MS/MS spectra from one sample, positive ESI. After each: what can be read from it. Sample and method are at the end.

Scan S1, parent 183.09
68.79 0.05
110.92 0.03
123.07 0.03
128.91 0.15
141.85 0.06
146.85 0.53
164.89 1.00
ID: Ion formula probably C6H15O6+. The call may need more than this one scan. Elutes at 79.1 min. Energy setting: 35.

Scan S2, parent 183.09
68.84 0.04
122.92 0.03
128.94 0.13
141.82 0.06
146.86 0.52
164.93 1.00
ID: Ion formula probably C6H15O6+. The call may need more than this one scan. Elutes at 79.2 min. Energy setting: 35.

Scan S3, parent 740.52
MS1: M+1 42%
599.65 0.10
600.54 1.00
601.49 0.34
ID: Ion formula probably C41H75NO8P+. The call may need more than this one scan. Elutes at 79.2 min. Energy setting: 35.

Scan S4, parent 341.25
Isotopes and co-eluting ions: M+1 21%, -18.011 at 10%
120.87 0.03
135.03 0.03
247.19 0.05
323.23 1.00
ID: Ion formula probably C23H33O2+. The call may need more than this one scan. Elutes at 79.5 min. Energy setting: 35.

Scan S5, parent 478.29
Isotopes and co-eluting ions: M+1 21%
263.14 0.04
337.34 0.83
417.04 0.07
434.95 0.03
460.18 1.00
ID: Ion formula probably C23H45NO7P+. The call may need more than this one scan. Elutes at 79.5 min. Energy setting: 35.

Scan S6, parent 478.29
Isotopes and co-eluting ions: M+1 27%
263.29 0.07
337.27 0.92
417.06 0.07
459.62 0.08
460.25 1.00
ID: Ion formula probably C23H45NO7P+. The call may need more than this one scan. Elutes at 79.5 min. Energy setting: 35.

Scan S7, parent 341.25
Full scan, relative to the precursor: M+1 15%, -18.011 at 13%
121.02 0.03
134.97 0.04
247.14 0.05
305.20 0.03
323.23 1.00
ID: Ion formula probably C23H33O2+. The call may need more than this one scan. Elutes at 79.5 min. Energy setting: 35.

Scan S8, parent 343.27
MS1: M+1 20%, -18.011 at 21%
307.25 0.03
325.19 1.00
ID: Ion formula probably C20H39O2S+. The call may need more than this one scan. Elutes at 79.6 min. Energy setting: 35.

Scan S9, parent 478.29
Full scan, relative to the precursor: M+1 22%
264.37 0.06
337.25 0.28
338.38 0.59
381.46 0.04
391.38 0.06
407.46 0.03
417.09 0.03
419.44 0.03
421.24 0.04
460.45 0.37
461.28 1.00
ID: Ion formula probably C23H45NO7P+. The call may need more than this one scan. Elutes at 79.7 min. Energy setting: 35.

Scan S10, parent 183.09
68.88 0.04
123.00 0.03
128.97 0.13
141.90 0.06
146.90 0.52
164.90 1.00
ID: Ion formula probably C6H15O6+. The call may need more than this one scan. Elutes at 79.7 min. Energy setting: 35.

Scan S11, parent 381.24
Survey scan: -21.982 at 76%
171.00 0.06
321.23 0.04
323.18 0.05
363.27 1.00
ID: Ion formula probably C25H33O3+. The call may need more than this one scan. Elutes at 79.8 min. Energy setting: 35.

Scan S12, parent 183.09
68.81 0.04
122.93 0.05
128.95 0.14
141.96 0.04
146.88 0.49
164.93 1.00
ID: Ion formula probably C6H15O6+. The call may need more than this one scan. Elutes at 79.8 min. Energy setting: 35.

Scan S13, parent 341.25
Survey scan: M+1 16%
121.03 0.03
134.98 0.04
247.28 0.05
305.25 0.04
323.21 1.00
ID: Ion formula probably C23H33O2+. The call may need more than this one scan. Elutes at 80.0 min. Energy setting: 35.

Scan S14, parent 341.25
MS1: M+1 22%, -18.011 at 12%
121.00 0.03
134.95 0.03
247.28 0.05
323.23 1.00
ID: Ion formula probably C23H33O2+. The call may need more than this one scan. Elutes at 80.1 min. Energy setting: 35.

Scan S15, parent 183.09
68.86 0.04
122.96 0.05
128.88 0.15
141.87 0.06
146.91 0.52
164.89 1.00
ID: Ion formula probably C6H15O6+. The call may need more than this one scan. Elutes at 80.4 min. Energy setting: 35.

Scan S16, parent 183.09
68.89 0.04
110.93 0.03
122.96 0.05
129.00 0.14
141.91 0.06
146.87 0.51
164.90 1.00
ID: Ion formula probably C6H15O6+. The call may need more than this one scan. Elutes at 80.5 min. Energy setting: 35.

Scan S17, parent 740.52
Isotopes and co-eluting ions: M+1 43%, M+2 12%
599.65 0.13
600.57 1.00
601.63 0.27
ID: Ion formula probably C41H75NO8P+. The call may need more than this one scan. Elutes at 80.5 min. Energy setting: 35.

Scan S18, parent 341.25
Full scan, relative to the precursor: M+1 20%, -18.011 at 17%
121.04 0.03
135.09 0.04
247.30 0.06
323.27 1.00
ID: Ion formula probably C23H33O2+. The call may need more than this one scan. Elutes at 80.6 min. Energy setting: 35.

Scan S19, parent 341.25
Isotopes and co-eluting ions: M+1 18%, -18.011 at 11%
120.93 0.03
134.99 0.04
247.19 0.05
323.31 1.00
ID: Ion formula probably C23H33O2+. The call may need more than this one scan. Elutes at 80.7 min. Energy setting: 35.

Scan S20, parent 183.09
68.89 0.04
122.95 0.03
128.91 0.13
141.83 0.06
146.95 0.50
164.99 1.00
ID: Ion formula probably C6H15O6+. The call may need more than this one scan. Elutes at 80.9 min. Energy setting: 35.

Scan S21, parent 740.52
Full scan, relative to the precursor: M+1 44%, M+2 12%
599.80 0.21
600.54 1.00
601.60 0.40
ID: Ion formula probably C41H75NO8P+. The call may need more than this one scan. Elutes at 81.0 min. Energy setting: 35.

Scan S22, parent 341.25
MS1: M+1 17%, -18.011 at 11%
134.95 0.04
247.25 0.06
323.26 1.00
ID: Ion formula probably C23H33O2+. The call may need more than this one scan. Elutes at 81.0 min. Energy setting: 35.

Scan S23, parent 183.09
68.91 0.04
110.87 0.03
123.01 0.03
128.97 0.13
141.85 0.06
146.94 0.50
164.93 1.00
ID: Ion formula probably C6H15O6+. The call may need more than this one scan. Elutes at 81.0 min. Energy setting: 35.

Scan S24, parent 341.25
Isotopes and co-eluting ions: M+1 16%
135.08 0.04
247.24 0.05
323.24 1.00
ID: Ion formula probably C23H33O2+. The call may need more than this one scan. Elutes at 81.1 min. Energy setting: 35.

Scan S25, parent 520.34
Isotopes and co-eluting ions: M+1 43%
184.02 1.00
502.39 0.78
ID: Ion formula probably C26H51NO7P+. The call may need more than this one scan. Elutes at 81.3 min. Energy setting: 35.

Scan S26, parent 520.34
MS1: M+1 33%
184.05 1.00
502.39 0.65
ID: Ion formula probably C26H51NO7P+. The call may need more than this one scan. Elutes at 81.4 min. Energy setting: 35.

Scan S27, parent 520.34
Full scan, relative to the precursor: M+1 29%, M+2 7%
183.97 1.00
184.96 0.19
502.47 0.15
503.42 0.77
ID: Ion formula probably C26H51NO7P+. The call may need more than this one scan. Elutes at 81.5 min. Energy setting: 35.

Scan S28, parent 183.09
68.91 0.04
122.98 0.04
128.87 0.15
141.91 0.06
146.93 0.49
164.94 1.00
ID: Ion formula probably C6H15O6+. The call may need more than this one scan. Elutes at 81.5 min. Energy setting: 35.

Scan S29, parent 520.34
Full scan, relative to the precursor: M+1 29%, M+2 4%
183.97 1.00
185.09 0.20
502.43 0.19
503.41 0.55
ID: Ion formula probably C26H51NO7P+. The call may need more than this one scan. Elutes at 81.6 min. Energy setting: 35.

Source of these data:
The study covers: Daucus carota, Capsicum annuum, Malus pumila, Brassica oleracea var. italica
Instrument: LTQ-FT (Thermo Fisher Scientific)
Sample metadata: isolate: KDRI2022_SE62_KP001; tissue: fruit; organism: Malus pumila
Project: LC-MS analysis of 15 vegetables and fruits
Accession: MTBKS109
